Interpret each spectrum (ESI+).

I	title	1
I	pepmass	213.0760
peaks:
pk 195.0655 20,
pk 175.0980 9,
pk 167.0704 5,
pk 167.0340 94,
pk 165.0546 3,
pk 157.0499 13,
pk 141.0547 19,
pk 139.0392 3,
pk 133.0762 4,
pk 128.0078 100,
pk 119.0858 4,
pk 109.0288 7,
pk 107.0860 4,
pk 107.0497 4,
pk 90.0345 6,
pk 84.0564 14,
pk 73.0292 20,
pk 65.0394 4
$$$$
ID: Precursor loses H2O to 195.0655, C2H6O to 167.0340. Fragments with one fitting formula: 157.0499 C7H9O4+, 141.0547 C7H9O3+, 109.0288 C6H5O2+. Energy setting: 27.5.

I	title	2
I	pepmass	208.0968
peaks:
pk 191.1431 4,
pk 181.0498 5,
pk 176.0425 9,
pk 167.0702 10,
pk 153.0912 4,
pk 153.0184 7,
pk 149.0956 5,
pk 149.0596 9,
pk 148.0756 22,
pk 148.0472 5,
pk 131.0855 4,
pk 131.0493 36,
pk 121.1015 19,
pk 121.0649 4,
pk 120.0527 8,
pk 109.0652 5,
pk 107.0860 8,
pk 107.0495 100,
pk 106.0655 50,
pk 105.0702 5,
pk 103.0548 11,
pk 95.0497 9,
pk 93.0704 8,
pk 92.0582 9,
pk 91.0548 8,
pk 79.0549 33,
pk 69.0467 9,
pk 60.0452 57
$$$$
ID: Likely 3-acetamido-3-phenylpropanoic acid, CC(=O)NC(CC(=O)O)c1ccccc1 (C11H13NO3, [M+H]+). Estimated probability 0.73. Energy setting: 27.5.
Fragment ions: m/z 60.0452 C2H6NO+ loss of C9H8O2 | m/z 79.0549 C6H7+ (piece *c1ccccc1) | m/z 91.0548 C7H7+ benzyl/tropylium | m/z 93.0704 C7H9+ loss of C4H5NO3 | m/z 95.0497 C6H7O+ loss of C5H7NO2 | m/z 103.0548 C8H7+ loss of C3H7NO3 | m/z 105.0702 C8H9+ loss of C3H5NO3 | m/z 106.0655 C7H8N+ loss of C4H6O3 | m/z 107.0495 C7H7O+ loss of C4H7NO2 | m/z 107.0860 C8H11+ loss of C3H3NO3 | m/z 109.0652 C7H9O+ loss of C4H5NO2 | m/z 121.0649 C8H9O+ loss of C3H5NO2 | m/z 121.1015 C9H13+ loss of C2HNO3 | m/z 131.0493 C9H7O+ loss of C2H7NO2 | m/z 131.0855 C10H11+ loss of CH3NO3 | m/z 148.0756 C9H10NO+ (piece *C(NC(C)=O)c1ccccc1) | m/z 149.0596 C9H9O2+ (piece *C(CC(=O)O)c1ccccc1) | m/z 149.0956 C10H13O+ loss of CHNO2 | m/z 153.0912 C9H13O2+ loss of C2HNO | m/z 167.0702 C9H11O3+ loss of C2H3N
Candidates for C11H13NO3 [M+H]+, with the chance of each: 3-acetamido-3-phenylpropanoic acid, CC(=O)NC(CC(=O)O)c1ccccc1, p=73% | something else, p=27%

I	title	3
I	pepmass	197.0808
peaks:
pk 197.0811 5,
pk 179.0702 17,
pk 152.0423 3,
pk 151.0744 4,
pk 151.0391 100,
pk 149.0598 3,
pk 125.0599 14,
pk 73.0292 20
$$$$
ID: Tentatively beta-Hydroxypropiovanillone, COc1cc(C(=O)CCO)ccc1O (C10H12O4, [M+H]+). Class: Organooxygen compounds. Estimated probability 0.62. Energy setting: 27.5.
Fragment ions: m/z 73.0292 C3H5O2+ loss of C7H8O2 | m/z 125.0599 C7H9O2+ loss of C3H4O2 | m/z 151.0391 C8H7O3+ loss of C2H6O | m/z 179.0702 C10H11O3+ loss of H2O | m/z 197.0811 C10H13O4+ precursor
Candidates for C10H12O4 [M+H]+, with the chance of each: beta-Hydroxypropiovanillone, COc1cc(C(=O)CCO)ccc1O, p=62% | something else, p=38%

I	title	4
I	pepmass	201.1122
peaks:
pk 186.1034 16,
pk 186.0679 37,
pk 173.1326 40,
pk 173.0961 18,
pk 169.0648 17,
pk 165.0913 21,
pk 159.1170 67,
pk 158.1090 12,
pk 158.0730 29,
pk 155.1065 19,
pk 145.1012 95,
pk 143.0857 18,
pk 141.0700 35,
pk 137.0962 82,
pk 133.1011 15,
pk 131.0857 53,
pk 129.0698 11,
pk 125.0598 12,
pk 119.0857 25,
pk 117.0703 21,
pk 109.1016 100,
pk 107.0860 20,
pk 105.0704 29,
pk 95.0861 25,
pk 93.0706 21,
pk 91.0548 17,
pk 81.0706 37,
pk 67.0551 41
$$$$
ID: Ion C10H17O4+, likely [M+H]+ of C10H16O4; structure open. Estimated probability 0.73. Energy setting: 27.5.
Fragment ions: m/z 67.0551 C5H7+ loss of C5H10O4 | m/z 81.0706 C6H9+ loss of C4H8O4 | m/z 91.0548 C7H7+ loss of C3H10O4 | m/z 93.0706 C7H9+ loss of C3H8O4 | m/z 95.0861 C7H11+ loss of C3H6O4 | m/z 105.0704 C8H9+ loss of C2H8O4 | m/z 107.0860 C8H11+ loss of C2H6O4 | m/z 109.1016 C8H13+ loss of C2H4O4 | m/z 117.0703 C9H9+ loss of CH8O4 | m/z 119.0857 C9H11+ loss of CH6O4 | m/z 125.0598 C7H9O2+ loss of C3H8O2 | m/z 129.0698 C10H9+ loss of H8O4 | m/z 137.0962 C9H13O+ loss of CH2O2 + H2O | m/z 155.1065 C9H15O2+ loss of CH2O2 | m/z 165.0913 C10H13O2+ loss of 2 H2O

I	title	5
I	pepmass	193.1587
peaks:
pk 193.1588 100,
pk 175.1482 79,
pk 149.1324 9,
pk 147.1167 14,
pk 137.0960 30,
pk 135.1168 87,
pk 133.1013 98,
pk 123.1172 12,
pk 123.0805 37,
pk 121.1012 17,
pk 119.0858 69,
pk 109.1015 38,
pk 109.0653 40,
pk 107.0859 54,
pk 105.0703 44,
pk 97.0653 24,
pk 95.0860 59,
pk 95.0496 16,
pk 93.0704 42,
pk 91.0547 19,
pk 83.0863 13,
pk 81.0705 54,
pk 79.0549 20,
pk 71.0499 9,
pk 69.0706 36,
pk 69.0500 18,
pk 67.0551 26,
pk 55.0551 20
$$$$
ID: Ion C13H21O+, likely [M+H]+ of C13H20O; structure open. Estimated probability 0.76. Energy setting: 27.5.
Fragment ions: m/z 55.0551 C4H7+ loss of C9H14O | m/z 67.0551 C5H7+ loss of C8H14O | m/z 69.0706 C5H9+ loss of C8H12O | m/z 71.0499 C4H7O+ loss of C9H14 | m/z 79.0549 C6H7+ loss of C7H14O | m/z 81.0705 C6H9+ loss of C7H12O | m/z 83.0863 C6H11+ loss of C7H10O | m/z 91.0547 C7H7+ loss of C6H14O | m/z 93.0704 C7H9+ loss of C6H12O | m/z 95.0496 C6H7O+ loss of C7H14 | m/z 95.0860 C7H11+ loss of C6H10O | m/z 97.0653 C6H9O+ loss of C7H12 | m/z 105.0703 C8H9+ loss of C5H12O | m/z 107.0859 C8H11+ loss of C5H10O | m/z 109.0653 C7H9O+ loss of C6H12 | m/z 109.1015 C8H13+ loss of C5H8O | m/z 119.0858 C9H11+ loss of C4H10O | m/z 121.1012 C9H13+ loss of C4H8O | m/z 123.0805 C8H11O+ loss of C5H10 | m/z 123.1172 C9H15+ loss of C4H6O | m/z 133.1013 C10H13+ loss of C3H8O | m/z 135.1168 C10H15+ loss of C3H6O | m/z 137.0960 C9H13O+ loss of C4H8 | m/z 147.1167 C11H15+ loss of C2H6O | m/z 149.1324 C11H17+ loss of C2H4O | m/z 175.1482 C13H19+ loss of H2O | m/z 193.1588 C13H21O+ precursor
Candidates for C13H20O [M+H]+, with the chance of each: Ionone, CC(=O)C=CC1C(C)=CCCC1(C)C, p=9% | 1-(3-methyl-6-prop-1-en-2-ylcyclohex-2-en-1-yl)propan-2-one, C=C(C)C1CCC(C)=CC1CC(C)=O, p=5% | pseudoionone, CC(=O)C=CC=C(C)CCC=C(C)C, p=4% | something else, p=82%

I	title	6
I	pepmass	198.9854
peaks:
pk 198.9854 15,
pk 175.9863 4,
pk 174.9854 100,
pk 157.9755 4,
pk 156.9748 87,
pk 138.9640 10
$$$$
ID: Likely inorganic or metal-containing ion. Estimated probability 0.80. Energy setting: 27.5.

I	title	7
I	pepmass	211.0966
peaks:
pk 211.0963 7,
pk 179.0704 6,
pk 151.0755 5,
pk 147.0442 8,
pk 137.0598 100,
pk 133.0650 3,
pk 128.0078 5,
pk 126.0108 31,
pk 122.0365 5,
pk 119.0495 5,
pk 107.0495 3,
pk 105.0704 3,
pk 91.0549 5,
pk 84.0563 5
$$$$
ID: [M+H]+ of C11H14O4; a weak lead is COC(=O)CCc1ccc(O)c(OC)c1 or something close to it. Class: Phenols. Estimated probability 0.50. Energy setting: 27.5.
Fragment ions: m/z 91.0549 C7H7+ loss of C4H8O4 | m/z 119.0495 C8H7O+ loss of C3H8O3 | m/z 137.0598 C8H9O2+ loss of C3H6O2 | m/z 147.0442 C9H7O2+ loss of C2H8O2 | m/z 151.0755 C9H11O2+ loss of C2H4O2 | m/z 179.0704 C10H11O3+ loss of CH4O | m/z 211.0963 C11H15O4+ precursor
Candidates for C11H14O4 [M+H]+, with the chance of each: COC(=O)CCc1ccc(O)c(OC)c1, p=34% | something else, p=66%

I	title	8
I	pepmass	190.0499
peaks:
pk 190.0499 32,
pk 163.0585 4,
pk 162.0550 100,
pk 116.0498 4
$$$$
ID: Likely Kynurenic acid, O=C(O)c1cc(=O)c2ccccc2[nH]1 (C10H7NO3, [M+H]+). Class: Quinolines and derivatives. Estimated probability 0.79. Energy setting: 27.5.
Fragment ions: m/z 162.0550 C9H8NO2+ loss of CO | m/z 190.0499 C10H8NO3+ precursor
Candidates for C10H7NO3 [M+H]+, with the chance of each: Kynurenic acid, O=C(O)c1cc(=O)c2ccccc2[nH]1, p=79% | 8-hydroxy-2-quinolinecarboxylic acid, O=C(O)c1ccc2cccc(O)c2n1, p=5% | something else, p=16%

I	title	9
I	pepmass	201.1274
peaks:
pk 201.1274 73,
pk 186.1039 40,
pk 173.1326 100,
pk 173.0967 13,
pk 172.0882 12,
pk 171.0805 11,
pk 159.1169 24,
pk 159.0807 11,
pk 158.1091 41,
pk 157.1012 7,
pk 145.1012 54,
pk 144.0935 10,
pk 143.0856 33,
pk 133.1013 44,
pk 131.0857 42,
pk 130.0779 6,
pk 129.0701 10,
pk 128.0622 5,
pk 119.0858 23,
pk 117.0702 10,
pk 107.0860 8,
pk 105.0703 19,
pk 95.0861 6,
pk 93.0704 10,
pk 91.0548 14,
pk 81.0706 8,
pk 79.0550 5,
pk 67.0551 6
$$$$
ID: Tentative composition C14H17O+. This spectrum alone may not be enough to confirm it. Estimated probability 0.80. Energy setting: 27.5.
Fragment ions: m/z 67.0551 C5H7+ loss of C9H10O | m/z 79.0550 C6H7+ loss of C8H10O | m/z 81.0706 C6H9+ loss of C8H8O | m/z 91.0548 C7H7+ loss of C7H10O | m/z 93.0704 C7H9+ loss of C7H8O | m/z 95.0861 C7H11+ loss of C7H6O | m/z 105.0703 C8H9+ loss of C6H8O | m/z 107.0860 C8H11+ loss of C6H6O | m/z 117.0702 C9H9+ loss of C5H8O | m/z 119.0858 C9H11+ loss of C5H6O | m/z 129.0701 C10H9+ loss of C4H8O | m/z 131.0857 C10H11+ loss of C4H6O | m/z 133.1013 C10H13+ loss of C4H4O | m/z 143.0856 C11H11+ loss of C3H6O | m/z 145.1012 C11H13+ loss of C3H4O | m/z 157.1012 C12H13+ loss of C2H4O | m/z 158.1091 C12H14+• | m/z 159.0807 C11H11O+ loss of C3H6 | m/z 159.1169 C12H15+ loss of C2H2O | m/z 171.0805 C12H11O+ loss of C2H6 | m/z 172.0882 C12H12O+• | m/z 173.0967 C12H13O+ loss of C2H4 | m/z 173.1326 C13H17+ loss of CO | m/z 186.1039 C13H14O+• | m/z 201.1274 C14H17O+ precursor
Candidates for C14H18O2 [M+H-H2O]+, with the chance of each: CC1=C2CC(C)(C)C=C2C(=O)C(O)C12CC2, p=9% | Pterosin B, Cc1cc2c(c(C)c1CCO)C(=O)C(C)C2, p=7% | Aculene C, CCC1=CC(=O)C2(C)C1=CC=C(C)CC2O, p=3% | something else, p=81%

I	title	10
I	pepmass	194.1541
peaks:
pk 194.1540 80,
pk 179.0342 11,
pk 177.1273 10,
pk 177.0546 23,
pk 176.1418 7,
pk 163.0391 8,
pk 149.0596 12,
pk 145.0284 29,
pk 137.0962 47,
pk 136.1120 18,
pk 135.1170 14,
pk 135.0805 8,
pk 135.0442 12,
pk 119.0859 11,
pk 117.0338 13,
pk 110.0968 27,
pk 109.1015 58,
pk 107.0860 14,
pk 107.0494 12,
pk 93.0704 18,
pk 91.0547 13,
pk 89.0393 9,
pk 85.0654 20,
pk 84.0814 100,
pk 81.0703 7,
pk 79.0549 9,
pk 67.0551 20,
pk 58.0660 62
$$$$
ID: Ion C12H20NO+, likely [M+H]+ of C12H19NO; structure open. Estimated probability 0.84. Energy setting: 27.5.
Fragment ions: m/z 58.0660 C3H8N+ loss of C9H12O | m/z 67.0551 C5H7+ loss of C7H13NO | m/z 79.0549 C6H7+ loss of C6H13NO | m/z 81.0703 C6H9+ loss of C6H11NO | m/z 84.0814 C5H10N+ loss of C7H10O | m/z 85.0654 C5H9O+ loss of C7H11N | m/z 89.0393 C7H5+ loss of C5H15NO | m/z 91.0547 C7H7+ loss of C5H13NO | m/z 93.0704 C7H9+ loss of C5H11NO | m/z 107.0494 C7H7O+ loss of C5H13N | m/z 107.0860 C8H11+ loss of C4H9NO | m/z 109.1015 C8H13+ loss of C4H7NO | m/z 110.0968 C7H12N+ loss of C5H8O | m/z 119.0859 C9H11+ loss of C3H9NO | m/z 135.0805 C9H11O+ loss of C3H9N | m/z 135.1170 C10H15+ loss of C2H5NO | m/z 136.1120 C9H14N+ loss of C3H6O | m/z 137.0962 C9H13O+ loss of C3H7N | m/z 177.1273 C12H17O+ loss of NH3 | m/z 194.1540 C12H20NO+ precursor
Candidates for C12H19NO [M+H]+, with the chance of each: N-Cyclopropyl-trans-2-cis-6-nonadienamide, CCC=CCCC=CC(=O)NC1CC1, p=42% | N-prop-2-enylnona-2,6-dienamide, C=CCNC(=O)C=CCCC=CCC, p=7% | something else, p=51%

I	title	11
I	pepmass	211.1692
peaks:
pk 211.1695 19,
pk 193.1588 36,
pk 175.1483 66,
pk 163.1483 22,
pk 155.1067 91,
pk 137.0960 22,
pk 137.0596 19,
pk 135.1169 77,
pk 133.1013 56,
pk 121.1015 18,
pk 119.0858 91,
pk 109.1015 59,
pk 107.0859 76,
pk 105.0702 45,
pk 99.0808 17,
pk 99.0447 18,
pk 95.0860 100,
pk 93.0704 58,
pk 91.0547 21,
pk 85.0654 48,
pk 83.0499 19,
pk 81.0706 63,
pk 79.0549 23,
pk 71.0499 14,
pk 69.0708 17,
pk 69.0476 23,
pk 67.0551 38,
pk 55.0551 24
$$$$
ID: Ion C13H23O2+, likely [M+H]+ of C13H22O2; structure open. Estimated probability 0.79. Energy setting: 27.5.
Fragment ions: m/z 55.0551 C4H7+ loss of C9H16O2 | m/z 67.0551 C5H7+ loss of C8H16O2 | m/z 69.0708 C5H9+ loss of C8H14O2 | m/z 71.0499 C4H7O+ loss of C9H16O | m/z 79.0549 C6H7+ loss of C7H16O2 | m/z 81.0706 C6H9+ loss of C7H14O2 | m/z 83.0499 C5H7O+ loss of C8H16O | m/z 85.0654 C5H9O+ loss of C8H14O | m/z 91.0547 C7H7+ loss of C6H16O2 | m/z 93.0704 C7H9+ loss of C6H14O2 | m/z 95.0860 C7H11+ loss of C6H12O2 | m/z 99.0447 C5H7O2+ loss of C8H16 | m/z 99.0808 C6H11O+ loss of C7H12O | m/z 105.0702 C8H9+ loss of C5H14O2 | m/z 107.0859 C8H11+ loss of C5H12O2 | m/z 109.1015 C8H13+ loss of C5H10O2 | m/z 121.1015 C9H13+ loss of C4H10O2 | m/z 133.1013 C10H13+ loss of C3H10O2 | m/z 135.1169 C10H15+ loss of C3H8O2 | m/z 137.0960 C9H13O+ loss of C4H10O | m/z 155.1067 C9H15O2+ loss of C4H8 | m/z 163.1483 C12H19+ loss of CH4O2 | m/z 175.1483 C13H19+ loss of 2 H2O | m/z 193.1588 C13H21O+ loss of H2O | m/z 211.1695 C13H23O2+ precursor

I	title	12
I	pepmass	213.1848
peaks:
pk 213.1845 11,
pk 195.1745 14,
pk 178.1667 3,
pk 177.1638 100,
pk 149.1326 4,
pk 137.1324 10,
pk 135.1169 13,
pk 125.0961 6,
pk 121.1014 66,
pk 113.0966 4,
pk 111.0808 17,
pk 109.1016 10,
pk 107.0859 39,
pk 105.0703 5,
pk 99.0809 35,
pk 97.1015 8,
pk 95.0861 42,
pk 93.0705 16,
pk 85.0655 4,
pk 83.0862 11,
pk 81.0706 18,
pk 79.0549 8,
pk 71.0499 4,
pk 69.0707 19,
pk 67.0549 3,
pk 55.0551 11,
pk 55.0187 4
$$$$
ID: Ion C13H25O2+, likely [M+H]+ of C13H24O2; structure open. Estimated probability 0.89. Energy setting: 27.5.
Fragment ions: m/z 55.0551 C4H7+ loss of C9H18O2 | m/z 69.0707 C5H9+ loss of C8H16O2 | m/z 79.0549 C6H7+ loss of C7H18O2 | m/z 81.0706 C6H9+ loss of C7H16O2 | m/z 83.0862 C6H11+ loss of C7H14O2 | m/z 85.0655 C5H9O+ loss of C8H16O | m/z 93.0705 C7H9+ loss of C6H16O2 | m/z 95.0861 C7H11+ loss of C6H14O2 | m/z 97.1015 C7H13+ loss of C6H12O2 | m/z 99.0809 C6H11O+ loss of C7H14O | m/z 105.0703 C8H9+ loss of C5H16O2 | m/z 107.0859 C8H11+ loss of C5H14O2 | m/z 109.1016 C8H13+ loss of C5H12O2 | m/z 111.0808 C7H11O+ loss of C6H14O | m/z 113.0966 C7H13O+ loss of C6H12O | m/z 125.0961 C8H13O+ loss of C5H12O | m/z 135.1169 C10H15+ loss of C3H10O2 | m/z 137.1324 C10H17+ loss of C3H8O2 | m/z 149.1326 C11H17+ loss of C2H8O2 | m/z 177.1638 C13H21+ loss of 2 H2O | m/z 195.1745 C13H23O+ loss of H2O | m/z 213.1845 C13H25O2+ precursor

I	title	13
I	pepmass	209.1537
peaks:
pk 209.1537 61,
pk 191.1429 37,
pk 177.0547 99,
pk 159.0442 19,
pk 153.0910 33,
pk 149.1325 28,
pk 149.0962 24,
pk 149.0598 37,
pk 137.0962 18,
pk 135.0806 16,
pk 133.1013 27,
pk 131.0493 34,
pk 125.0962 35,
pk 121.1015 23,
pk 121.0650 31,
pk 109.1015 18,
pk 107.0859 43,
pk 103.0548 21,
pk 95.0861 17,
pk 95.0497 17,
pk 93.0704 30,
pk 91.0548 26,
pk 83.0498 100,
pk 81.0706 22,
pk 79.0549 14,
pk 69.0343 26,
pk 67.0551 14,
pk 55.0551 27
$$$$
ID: Ion C13H21O2+, likely [M+H]+ of C13H20O2; structure open. Estimated probability 0.72. Energy setting: 27.5.
Fragment ions: m/z 55.0551 C4H7+ loss of C9H14O2 | m/z 67.0551 C5H7+ loss of C8H14O2 | m/z 69.0343 C4H5O+ loss of C9H16O | m/z 79.0549 C6H7+ loss of C7H14O2 | m/z 81.0706 C6H9+ loss of C7H12O2 | m/z 83.0498 C5H7O+ loss of C8H14O | m/z 91.0548 C7H7+ loss of C6H14O2 | m/z 93.0704 C7H9+ loss of C6H12O2 | m/z 95.0497 C6H7O+ loss of C7H14O | m/z 95.0861 C7H11+ loss of C6H10O2 | m/z 103.0548 C8H7+ loss of C5H14O2 | m/z 107.0859 C8H11+ loss of C5H10O2 | m/z 109.1015 C8H13+ loss of C5H8O2 | m/z 121.0650 C8H9O+ loss of C5H12O | m/z 121.1015 C9H13+ loss of C4H8O2 | m/z 125.0962 C8H13O+ loss of C5H8O | m/z 133.1013 C10H13+ loss of C3H8O2 | m/z 135.0806 C9H11O+ loss of C4H10O | m/z 137.0962 C9H13O+ loss of C4H8O | m/z 149.0962 C10H13O+ loss of C3H8O | m/z 149.1325 C11H17+ loss of C2H4O2 | m/z 153.0910 C9H13O2+ loss of C4H8 | m/z 191.1429 C13H19O+ loss of H2O | m/z 209.1537 C13H21O2+ precursor

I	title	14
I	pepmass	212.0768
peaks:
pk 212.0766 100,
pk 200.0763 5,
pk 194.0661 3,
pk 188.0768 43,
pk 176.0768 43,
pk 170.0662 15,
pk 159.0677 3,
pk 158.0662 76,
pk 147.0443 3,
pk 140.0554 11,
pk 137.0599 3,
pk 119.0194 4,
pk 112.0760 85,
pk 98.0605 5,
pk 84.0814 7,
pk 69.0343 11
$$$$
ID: Precursor loses C2H2O to 170.0662. Energy setting: 27.5.

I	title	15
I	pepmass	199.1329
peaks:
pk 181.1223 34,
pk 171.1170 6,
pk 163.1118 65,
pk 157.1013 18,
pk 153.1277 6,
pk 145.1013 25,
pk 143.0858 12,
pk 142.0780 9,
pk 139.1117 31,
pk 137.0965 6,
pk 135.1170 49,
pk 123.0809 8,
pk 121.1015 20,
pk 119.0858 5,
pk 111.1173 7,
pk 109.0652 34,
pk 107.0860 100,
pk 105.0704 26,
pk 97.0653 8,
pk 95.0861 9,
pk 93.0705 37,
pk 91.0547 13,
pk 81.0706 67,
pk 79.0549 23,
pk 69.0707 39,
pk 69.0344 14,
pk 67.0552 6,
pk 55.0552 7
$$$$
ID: Ion C11H19O3+, likely [M+H]+ of C11H18O3; structure open. Estimated probability 0.80. Energy setting: 27.5.
Fragment ions: m/z 55.0552 C4H7+ loss of C7H12O3 | m/z 67.0552 C5H7+ loss of C6H12O3 | m/z 69.0344 C4H5O+ loss of C7H14O2 | m/z 69.0707 C5H9+ loss of C6H10O3 | m/z 79.0549 C6H7+ loss of C5H12O3 | m/z 81.0706 C6H9+ loss of C5H10O3 | m/z 91.0547 C7H7+ loss of C4H12O3 | m/z 93.0705 C7H9+ loss of C4H10O3 | m/z 95.0861 C7H11+ loss of C4H8O3 | m/z 97.0653 C6H9O+ loss of C5H10O2 | m/z 105.0704 C8H9+ loss of C3H10O3 | m/z 107.0860 C8H11+ loss of C3H8O3 | m/z 109.0652 C7H9O+ loss of C4H10O2 | m/z 111.1173 C8H15+ loss of C3H4O3 | m/z 119.0858 C9H11+ loss of C2H8O3 | m/z 121.1015 C9H13+ loss of C2H6O3 | m/z 123.0809 C8H11O+ loss of C3H8O2 | m/z 135.1170 C10H15+ loss of CH2O2 + H2O | m/z 137.0965 C9H13O+ loss of C2H6O2 | m/z 139.1117 C9H15O+ loss of C2H4O2 | m/z 145.1013 C11H13+ loss of 3 H2O | m/z 153.1277 C10H17O+ loss of CH2O2 | m/z 163.1118 C11H15O+ loss of 2 H2O | m/z 181.1223 C11H17O2+ loss of H2O

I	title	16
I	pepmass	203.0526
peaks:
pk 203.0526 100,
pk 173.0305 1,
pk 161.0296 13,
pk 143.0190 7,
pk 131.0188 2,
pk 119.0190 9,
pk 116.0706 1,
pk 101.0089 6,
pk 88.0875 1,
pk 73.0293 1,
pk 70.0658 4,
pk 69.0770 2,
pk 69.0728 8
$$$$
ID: No confident match or formula. Energy setting: 27.5.

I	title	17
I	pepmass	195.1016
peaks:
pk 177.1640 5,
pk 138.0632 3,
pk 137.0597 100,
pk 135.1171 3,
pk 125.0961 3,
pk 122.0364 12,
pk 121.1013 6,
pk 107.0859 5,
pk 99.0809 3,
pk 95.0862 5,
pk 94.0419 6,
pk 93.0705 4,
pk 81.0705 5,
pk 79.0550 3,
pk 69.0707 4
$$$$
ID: Likely Zingerone, COc1cc(CCC(C)=O)ccc1O or a close isomer (C11H14O3, [M+H]+). Class: Phenols. Estimated probability 0.72. Energy setting: 27.5.
Fragment ions: m/z 69.0707 C5H9+ loss of C6H6O3 | m/z 81.0705 C6H9+ loss of C5H6O3 | m/z 93.0705 C7H9+ loss of C4H6O3 | m/z 95.0862 C7H11+ loss of C4H4O3 | m/z 107.0859 C8H11+ loss of C3H4O3 | m/z 121.1013 C9H13+ loss of C2H2O3 | m/z 122.0364 C7H6O2+• | m/z 137.0597 C8H9O2+ loss of C3H6O
Candidates for C11H14O3 [M+H]+, with the chance of each: Zingerone, COc1cc(CCC(C)=O)ccc1O, p=44% | something else, p=56%

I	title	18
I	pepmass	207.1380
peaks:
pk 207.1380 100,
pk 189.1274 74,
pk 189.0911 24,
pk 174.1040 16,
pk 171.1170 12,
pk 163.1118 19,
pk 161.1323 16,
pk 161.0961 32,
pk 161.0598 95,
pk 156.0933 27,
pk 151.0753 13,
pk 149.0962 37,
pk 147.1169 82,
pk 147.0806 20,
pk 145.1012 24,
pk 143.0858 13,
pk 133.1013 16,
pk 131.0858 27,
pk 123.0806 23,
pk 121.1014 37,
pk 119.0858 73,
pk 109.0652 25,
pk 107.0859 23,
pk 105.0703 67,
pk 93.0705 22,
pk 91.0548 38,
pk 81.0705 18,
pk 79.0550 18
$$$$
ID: Ion C13H19O2+, likely [M+H]+ of C13H18O2; structure open. Estimated probability 0.76. Energy setting: 27.5.
Fragment ions: m/z 79.0550 C6H7+ loss of C7H12O2 | m/z 81.0705 C6H9+ loss of C7H10O2 | m/z 91.0548 C7H7+ loss of C6H12O2 | m/z 93.0705 C7H9+ loss of C6H10O2 | m/z 105.0703 C8H9+ loss of C5H10O2 | m/z 107.0859 C8H11+ loss of C5H8O2 | m/z 109.0652 C7H9O+ loss of C6H10O | m/z 119.0858 C9H11+ loss of C4H8O2 | m/z 121.1014 C9H13+ loss of C4H6O2 | m/z 123.0806 C8H11O+ loss of C5H8O | m/z 131.0858 C10H11+ loss of C3H8O2 | m/z 133.1013 C10H13+ loss of C3H6O2 | m/z 143.0858 C11H11+ loss of C2H8O2 | m/z 145.1012 C11H13+ loss of C2H6O2 | m/z 147.0806 C10H11O+ loss of C3H8O | m/z 147.1169 C11H15+ loss of C2H4O2 | m/z 149.0962 C10H13O+ loss of C3H6O | m/z 151.0753 C9H11O2+ loss of C4H8 | m/z 156.0933 C12H12+• | m/z 161.0961 C11H13O+ loss of C2H6O | m/z 161.1323 C12H17+ loss of CH2O2 | m/z 163.1118 C11H15O+ loss of C2H4O | m/z 171.1170 C13H15+ loss of 2 H2O | m/z 174.1040 C12H14O+• | m/z 189.1274 C13H17O+ loss of H2O | m/z 207.1380 C13H19O2+ precursor
Candidates for C13H18O2 [M+H]+, with the chance of each: CC1=CCC2(O1)C(C)=CC(=O)CC2(C)C, p=5% | 4-Oxo-b-ionone, CC(=O)C=CC1=C(C)C(=O)CCC1(C)C, p=5% | 3,5,5-trimethyl-4-[(E)-3-oxobut-1-enyl]cyclohex-2-en-1-one, CC(=O)C=CC1C(C)=CC(=O)CC1(C)C, p=5% | C=C1C=CCC(C)(C)C1(O)C=CC(C)=O, p=3% | something else, p=82%

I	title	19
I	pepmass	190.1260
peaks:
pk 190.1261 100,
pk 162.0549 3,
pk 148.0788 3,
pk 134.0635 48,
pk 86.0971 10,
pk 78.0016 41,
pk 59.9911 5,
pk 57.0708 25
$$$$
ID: Ion C9H20NOS+, likely [M+H]+ of C9H19NOS; structure open. Estimated probability 0.86. Energy setting: 27.5.
Fragment ions: m/z 57.0708 C4H9+ loss of C5H11NOS | m/z 59.9911 CH2NS+ loss of C8H18O | m/z 78.0016 CH4NOS+ loss of C8H16 | m/z 86.0971 C5H12N+ loss of C4H8OS | m/z 134.0635 C5H12NOS+ loss of C4H8 | m/z 148.0788 C6H14NOS+ loss of C3H6 | m/z 190.1261 C9H20NOS+ precursor

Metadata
Source given for the study: Schisandra chinensis
MS platform: Q Exactive
Title: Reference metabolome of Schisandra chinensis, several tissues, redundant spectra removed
